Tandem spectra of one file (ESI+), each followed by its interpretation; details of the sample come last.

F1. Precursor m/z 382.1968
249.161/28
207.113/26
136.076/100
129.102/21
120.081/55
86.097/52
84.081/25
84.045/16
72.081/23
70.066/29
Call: [M+H]+ of C18H27N3O6; a weak lead is Tyr-Leu-Ser, CC(C)CC(NC(=O)C(N)Cc1ccc(O)cc1)C(=O)NC(CO)C(=O)O or something close to it. Likely class: Polypeptides. Estimated probability 0.52. It comes off at 0.7 min.
Annotated peaks: 70.066: C4H8N+; 72.081: C4H10N+; 84.045: C4H6NO+; 84.081: C5H10N+; 86.097: C5H12N+; 120.081: C8H10N+; 129.102: C6H13N2O+; 136.076: C8H10NO+; 207.113: C11H15N2O2+ loss of C7H13NO4; 249.161: C14H21N2O2+ loss of C4H7NO4

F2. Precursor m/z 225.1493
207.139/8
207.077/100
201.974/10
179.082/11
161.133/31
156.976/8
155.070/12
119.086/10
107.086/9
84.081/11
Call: Precursor loses CH2O2 + H2O to 161.133. Fragments with one fitting formula: 161.133 C12H17+, 155.070 C8H11O3+, 119.086 C9H11+, 107.086 C8H11+. It comes off at 1.5 min.

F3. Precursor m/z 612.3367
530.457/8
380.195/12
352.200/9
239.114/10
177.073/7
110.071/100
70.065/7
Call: Fragments with one fitting formula: 110.071 C5H8N3+, 70.065 C4H8N+. It comes off at 1.8 min.

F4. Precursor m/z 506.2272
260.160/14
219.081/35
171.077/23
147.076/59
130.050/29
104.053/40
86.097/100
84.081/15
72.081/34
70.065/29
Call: Fragments with one fitting formula: 147.076 C5H11N2O3+, 130.050 C5H8NO3+, 86.097 C5H12N+, 84.081 C5H10N+, 72.081 C4H10N+, 70.065 C4H8N+. It comes off at 2.0 min.

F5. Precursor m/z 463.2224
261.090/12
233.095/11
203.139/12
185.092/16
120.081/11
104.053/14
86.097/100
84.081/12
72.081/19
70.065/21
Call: Fragments with one fitting formula: 120.081 C8H10N+, 86.097 C5H12N+, 84.081 C5H10N+, 72.081 C4H10N+, 70.065 C4H8N+. Tentative formulas, best first: C27H31N2O5+ (88% of fragment height). It comes off at 2.2 min.

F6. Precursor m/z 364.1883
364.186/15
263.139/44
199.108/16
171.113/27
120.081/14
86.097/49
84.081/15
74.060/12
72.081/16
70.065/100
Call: [M+H]+ of C18H25N3O5; probably Thr-Pro-Phe, CC(O)C(N)C(=O)N1CCCC1C(=O)NC(Cc1ccccc1)C(=O)O or a near isomer. Likely class: Polypeptides. Estimated probability 0.72. It comes off at 2.3 min.
Annotated peaks: 70.065: C4H8N+; 72.081: C4H10N+; 74.060: C3H8NO+; 84.081: C5H10N+; 86.097: C5H12N+; 120.081: C8H10N+; 171.113: C8H15N2O2+ loss of C10H11NO3; 199.108: C9H15N2O3+ loss of C9H11NO2; 263.139: C14H19N2O3+ loss of C4H7NO2; 364.186: precursor
Possible structures for C18H25N3O5 [M+H]+ (probability): Thr-Pro-Phe, CC(O)C(N)C(=O)N1CCCC1C(=O)NC(Cc1ccccc1)C(=O)O 0.72; none of these 0.28

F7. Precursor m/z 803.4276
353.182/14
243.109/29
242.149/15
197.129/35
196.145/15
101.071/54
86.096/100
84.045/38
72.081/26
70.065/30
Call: Fragments with one fitting formula: 101.071 C4H9N2O+, 86.096 C5H12N+, 84.045 C4H6NO+, 72.081 C4H10N+, 70.065 C4H8N+. It comes off at 2.6 min.

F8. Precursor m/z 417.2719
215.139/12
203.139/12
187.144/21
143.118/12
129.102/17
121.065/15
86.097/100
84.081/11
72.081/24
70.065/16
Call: C19H37N4O6+; most likely C19H36N4O6 as [M+H]+. No structure assigned. Likely class: Polypeptides. Estimated probability 0.87. It comes off at 2.6 min.
Annotated peaks: 70.065: C4H8N+; 72.081: C4H10N+; 84.081: C5H10N+; 86.097: C5H12N+; 121.065: C8H9O+; 129.102: C6H13N2O+; 143.118: C7H15N2O+; 187.144: C9H19N2O2+; 203.139: C9H19N2O3+; 215.139: C10H19N2O3+
